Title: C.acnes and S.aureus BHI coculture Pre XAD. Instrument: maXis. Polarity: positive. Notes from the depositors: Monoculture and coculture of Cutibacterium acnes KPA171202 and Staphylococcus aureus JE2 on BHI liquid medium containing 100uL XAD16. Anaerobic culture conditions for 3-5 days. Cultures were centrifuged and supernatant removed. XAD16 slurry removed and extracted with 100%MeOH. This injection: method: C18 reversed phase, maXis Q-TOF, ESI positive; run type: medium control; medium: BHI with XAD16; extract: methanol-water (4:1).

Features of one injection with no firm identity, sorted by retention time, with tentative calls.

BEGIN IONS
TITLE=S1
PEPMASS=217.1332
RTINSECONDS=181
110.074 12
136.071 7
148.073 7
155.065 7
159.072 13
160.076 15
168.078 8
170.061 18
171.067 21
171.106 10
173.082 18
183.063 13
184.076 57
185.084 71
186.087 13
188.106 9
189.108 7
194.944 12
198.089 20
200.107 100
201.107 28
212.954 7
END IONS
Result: Candidate ion formulas, none certain: C13H17N2O+, score 0.93. The first would be C13H16N2O as [M+H]+. Assuming C13H17N2O+: assigned ions: 200.107 C13H14NO+, 188.106 C12H14NO+, 160.076 C10H10NO+. Losses from the precursor: NH3 to 200.107.

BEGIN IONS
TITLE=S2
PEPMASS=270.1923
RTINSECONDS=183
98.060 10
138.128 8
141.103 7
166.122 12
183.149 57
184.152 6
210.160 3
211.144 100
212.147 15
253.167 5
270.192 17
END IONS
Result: [M+H]+ of C12H23N5O2; a weak lead is cyclo(L-Leu-Arg), CC(C)CC1NC(=O)C(CCCNC(=N)N)NC1=O or something close to it. Likely class: Carboxylic acids and derivatives. Estimated probability 0.51.
Possible structures for C12H23N5O2 [M+H]+ (probability): cyclo(L-Leu-Arg), CC(C)CC1NC(=O)C(CCCNC(=N)N)NC1=O, p=36%; CCC(C)C1NC(=O)C(CCCNC(=N)N)NC1=O (in silico), p=8%; something else, p=56%
Peak formulas, by exact mass: 270.192 C12H24N5O2+ (precursor); 253.167 C12H21N4O2+ loss of NH3; 211.144 C11H19N2O2+ loss of CH5N3; 183.149 C10H19N2O+ loss of C2H5N3O; 166.122 C10H16NO+; 141.103 C7H13N2O+; 138.128 C9H16N+; 98.060 C5H8NO+

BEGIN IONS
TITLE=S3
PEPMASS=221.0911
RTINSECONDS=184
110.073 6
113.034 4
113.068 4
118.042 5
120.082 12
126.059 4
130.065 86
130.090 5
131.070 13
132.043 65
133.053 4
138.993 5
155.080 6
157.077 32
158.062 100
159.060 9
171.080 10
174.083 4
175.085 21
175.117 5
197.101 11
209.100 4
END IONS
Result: Composition C11H13N2O3+; not identified further. This scan alone may not settle the call. Some main peaks are unassigned, so the spectrum may be mixed.

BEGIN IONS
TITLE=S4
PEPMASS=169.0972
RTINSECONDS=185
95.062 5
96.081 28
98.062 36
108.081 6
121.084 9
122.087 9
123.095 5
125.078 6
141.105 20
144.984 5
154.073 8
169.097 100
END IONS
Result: Composition C8H13N2O2+; not identified further. This scan alone may not settle the call.

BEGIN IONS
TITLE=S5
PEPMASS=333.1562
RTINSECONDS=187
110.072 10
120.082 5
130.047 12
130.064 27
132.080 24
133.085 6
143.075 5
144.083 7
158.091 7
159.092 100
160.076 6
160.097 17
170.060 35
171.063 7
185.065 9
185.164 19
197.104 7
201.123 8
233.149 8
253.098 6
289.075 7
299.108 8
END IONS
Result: Ion C16H21N4O4+, likely [M+H]+ of C16H20N4O4; structure open. Estimated probability 0.87.
Possible structures for C16H20N4O4 [M+H]+ (probability): tryptophylglutamine, NC(=O)CCC(NC(=O)C(N)Cc1c[nH]c2ccccc12)C(=O)O, p=53%; something else, p=47%
Peak formulas, by exact mass: 253.098 C15H13N2O2+ loss of CH8N2O2; 201.123 C9H17N2O3+; 197.104 C8H13N4O2+; 170.060 C11H8NO+; 160.076 C10H10NO+; 159.092 C10H11N2+; 132.080 C9H10N+; 110.072 C5H8N3+

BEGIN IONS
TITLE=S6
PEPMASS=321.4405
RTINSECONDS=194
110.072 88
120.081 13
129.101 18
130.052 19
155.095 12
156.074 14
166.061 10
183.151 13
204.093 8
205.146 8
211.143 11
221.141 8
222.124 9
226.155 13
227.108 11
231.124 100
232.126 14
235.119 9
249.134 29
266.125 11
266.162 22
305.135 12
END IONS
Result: Small ions: 120.081 C8H10N+.

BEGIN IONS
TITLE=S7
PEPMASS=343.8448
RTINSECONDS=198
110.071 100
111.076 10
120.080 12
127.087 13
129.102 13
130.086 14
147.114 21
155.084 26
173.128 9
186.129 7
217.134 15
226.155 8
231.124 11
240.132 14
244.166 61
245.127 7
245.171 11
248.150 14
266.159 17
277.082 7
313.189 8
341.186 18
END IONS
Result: Small ions: 129.102 C6H13N2O+, 127.087 C6H11N2O+, 120.080 C8H10N+, 110.071 C5H8N3+.

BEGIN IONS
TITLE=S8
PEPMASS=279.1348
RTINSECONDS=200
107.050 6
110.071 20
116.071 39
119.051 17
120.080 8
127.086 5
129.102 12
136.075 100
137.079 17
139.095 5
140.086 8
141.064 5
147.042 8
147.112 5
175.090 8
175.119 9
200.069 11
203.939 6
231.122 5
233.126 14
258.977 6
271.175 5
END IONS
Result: Ion C14H19N2O4+, likely [M+H]+ of C14H18N2O4; structure open. Likely class: Carboxylic acids and derivatives. Estimated probability 0.77.
Peak formulas, by exact mass: 147.112 C6H15N2O2+; 136.075 C8H10NO+; 129.102 C6H13N2O+; 127.086 C6H11N2O+; 120.080 C8H10N+; 116.071 C5H10NO2+; 107.050 C7H7O+

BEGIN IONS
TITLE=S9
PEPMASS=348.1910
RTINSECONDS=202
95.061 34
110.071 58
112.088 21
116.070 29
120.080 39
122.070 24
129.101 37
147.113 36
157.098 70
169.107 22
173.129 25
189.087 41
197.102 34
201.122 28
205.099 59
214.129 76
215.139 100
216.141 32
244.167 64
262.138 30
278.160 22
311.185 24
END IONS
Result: Small ions: 173.129 C8H17N2O2+, 147.113 C6H15N2O2+, 116.070 C5H10NO2+, 110.071 C5H8N3+, 95.061 C5H7N2+.

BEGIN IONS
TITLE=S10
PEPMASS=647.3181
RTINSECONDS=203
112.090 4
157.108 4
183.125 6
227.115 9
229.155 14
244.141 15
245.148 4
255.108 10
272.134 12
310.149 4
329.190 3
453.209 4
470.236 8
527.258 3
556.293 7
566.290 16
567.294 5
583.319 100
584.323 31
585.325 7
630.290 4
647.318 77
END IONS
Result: Best ion formula, uncertain: C26H47N8O9S+. Estimated probability 0.87.
Peak formulas, by exact mass: 647.318 C26H47N8O9S+ (precursor); 583.319 C25H43N8O8+ loss of CH4OS; 556.293 C24H42N7O6S+ loss of C2H5NO3; 310.149 C12H24NO8+; 244.141 C9H18N5O3+; 229.155 C11H21N2O3+; 183.125 C8H15N4O+; 157.108 C6H13N4O+

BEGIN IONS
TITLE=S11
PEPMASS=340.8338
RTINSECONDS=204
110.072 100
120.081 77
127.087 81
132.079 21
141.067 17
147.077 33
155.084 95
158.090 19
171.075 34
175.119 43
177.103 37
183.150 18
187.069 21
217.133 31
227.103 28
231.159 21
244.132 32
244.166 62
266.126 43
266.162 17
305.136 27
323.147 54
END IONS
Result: Small ions: 127.087 C6H11N2O+, 120.081 C8H10N+.

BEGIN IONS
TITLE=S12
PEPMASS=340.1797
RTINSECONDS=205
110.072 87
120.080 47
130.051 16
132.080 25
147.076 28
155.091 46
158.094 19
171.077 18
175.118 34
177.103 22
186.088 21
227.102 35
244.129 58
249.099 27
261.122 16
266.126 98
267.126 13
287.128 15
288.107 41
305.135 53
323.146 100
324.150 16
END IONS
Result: Small ions: 120.080 C8H10N+.

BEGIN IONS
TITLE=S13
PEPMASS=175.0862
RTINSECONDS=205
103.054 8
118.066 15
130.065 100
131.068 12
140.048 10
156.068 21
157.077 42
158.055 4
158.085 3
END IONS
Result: Ion C10H11N2O+, likely [M+H]+ of C10H10N2O; structure open. This scan alone may not settle the call. Estimated probability 0.92.
Possible structures for C10H10N2O [M+H]+ (probability): 2-amino-1-(1H-indol-3-yl)ethanone, NCC(=O)c1c[nH]c2ccccc12, p=31%; something else, p=69%
Peak formulas, by exact mass: 156.068 C10H8N2+•; 130.065 C9H8N+ loss of CH3NO; 118.066 C8H8N+ loss of C2H3NO; 103.054 C8H7+ loss of C2H4N2O

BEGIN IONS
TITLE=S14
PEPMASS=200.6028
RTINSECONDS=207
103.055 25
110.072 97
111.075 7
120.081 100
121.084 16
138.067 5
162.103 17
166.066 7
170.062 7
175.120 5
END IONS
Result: No annotation.

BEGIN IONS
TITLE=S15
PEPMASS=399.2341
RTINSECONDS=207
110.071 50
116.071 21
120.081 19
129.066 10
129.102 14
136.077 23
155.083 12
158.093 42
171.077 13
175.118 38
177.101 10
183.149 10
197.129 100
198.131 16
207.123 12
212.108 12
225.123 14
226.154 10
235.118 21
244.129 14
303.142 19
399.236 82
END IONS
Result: [M+H]+ of C17H30N6O5; a weak lead is Pyroglutamylisoleucylarginine, CCC(C)C(NC(=O)C1CCC(=O)N1)C(=O)NC(CCCN=C(N)N)C(=O)O or something close to it. Estimated probability 0.50.
Peak formulas, by exact mass: 399.236 C17H31N6O5+ (precursor); 303.142 C10H19N6O5+ loss of C7H12; 244.129 C10H18N3O4+; 235.118 C11H15N4O2+; 225.123 C11H17N2O3+; 207.123 C9H19O5+; 197.129 C10H17N2O2+; 183.149 C10H19N2O+; 177.101 C8H11N5+•; 171.077 C7H11N2O3+; 158.093 C6H12N3O2+; 129.102 C6H13N2O+; 129.066 C5H9N2O2+; 120.081 C8H10N+; 116.071 C5H10NO2+; 110.071 C5H8N3+

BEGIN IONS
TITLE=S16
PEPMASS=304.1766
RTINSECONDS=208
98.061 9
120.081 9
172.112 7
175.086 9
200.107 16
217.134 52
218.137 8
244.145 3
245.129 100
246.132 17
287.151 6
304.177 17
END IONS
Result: [M+H]+ of C15H21N5O2; probably N=C(N)NCCCC1NC(=O)C(Cc2ccccc2)NC1=O or a near isomer. Likely class: Carboxylic acids and derivatives. Estimated probability 0.75.
Possible structures for C15H21N5O2 [M+H]+ (probability): N=C(N)NCCCC1NC(=O)C(Cc2ccccc2)NC1=O, p=75%; something else, p=25%
Peak formulas, by exact mass: 304.177 C15H22N5O2+ (precursor); 287.151 C15H19N4O2+ loss of NH3; 245.129 C14H17N2O2+ loss of CH5N3; 217.134 C13H17N2O+ loss of C2H5N3O; 200.107 C13H14NO+; 175.086 C10H11N2O+; 172.112 C12H14N+; 120.081 C8H10N+; 98.061 C5H8NO+

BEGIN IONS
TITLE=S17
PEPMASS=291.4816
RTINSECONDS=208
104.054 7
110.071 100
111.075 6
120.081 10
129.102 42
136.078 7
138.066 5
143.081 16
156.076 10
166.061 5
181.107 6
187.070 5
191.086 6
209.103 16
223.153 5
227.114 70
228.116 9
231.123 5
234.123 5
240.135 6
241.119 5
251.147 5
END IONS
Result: No confident match or formula.

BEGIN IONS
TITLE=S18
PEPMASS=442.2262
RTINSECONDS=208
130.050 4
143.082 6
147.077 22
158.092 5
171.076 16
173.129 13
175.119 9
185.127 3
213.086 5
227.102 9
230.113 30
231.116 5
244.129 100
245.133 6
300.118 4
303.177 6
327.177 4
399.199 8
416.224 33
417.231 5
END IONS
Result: Small ions: 171.076 C7H11N2O3+, 147.077 C5H11N2O3+.

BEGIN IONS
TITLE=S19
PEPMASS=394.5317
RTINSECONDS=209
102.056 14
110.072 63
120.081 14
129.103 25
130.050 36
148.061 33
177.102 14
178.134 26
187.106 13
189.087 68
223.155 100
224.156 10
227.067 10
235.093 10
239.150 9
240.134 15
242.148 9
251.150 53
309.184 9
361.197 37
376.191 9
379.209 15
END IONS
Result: Small ions: 130.050 C5H8NO3+, 129.103 C6H13N2O+, 120.081 C8H10N+.

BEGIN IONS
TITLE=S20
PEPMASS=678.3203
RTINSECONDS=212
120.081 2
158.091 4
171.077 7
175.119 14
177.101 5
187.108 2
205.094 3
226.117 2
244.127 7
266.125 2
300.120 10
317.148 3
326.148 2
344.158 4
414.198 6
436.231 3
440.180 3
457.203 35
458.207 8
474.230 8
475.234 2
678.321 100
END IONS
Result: Best ion formula, uncertain: C29H44N9O10+. This scan alone may not settle the call. Estimated probability 0.77.
Peak formulas, by exact mass: 678.321 C29H44N9O10+ (precursor); 474.230 C18H32N7O8+; 457.203 C18H29N6O8+; 187.108 C8H15N2O3+; 177.101 C8H11N5+•; 175.119 C6H15N4O2+; 171.077 C7H11N2O3+; 120.081 C8H10N+

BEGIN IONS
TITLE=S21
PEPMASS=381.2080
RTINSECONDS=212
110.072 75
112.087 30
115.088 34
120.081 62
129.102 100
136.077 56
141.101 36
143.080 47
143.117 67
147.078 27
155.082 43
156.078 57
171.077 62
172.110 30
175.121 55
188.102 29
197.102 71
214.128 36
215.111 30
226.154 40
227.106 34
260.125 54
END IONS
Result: Small ions: 120.081 C8H10N+.

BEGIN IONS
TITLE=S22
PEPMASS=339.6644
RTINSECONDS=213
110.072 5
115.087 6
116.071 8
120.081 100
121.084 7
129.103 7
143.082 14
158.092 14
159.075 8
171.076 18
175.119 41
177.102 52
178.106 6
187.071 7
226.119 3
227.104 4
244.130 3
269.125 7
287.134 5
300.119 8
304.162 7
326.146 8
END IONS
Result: Small ions: 129.103 C6H13N2O+, 120.081 C8H10N+, 116.071 C5H10NO2+, 115.087 C5H11N2O+.
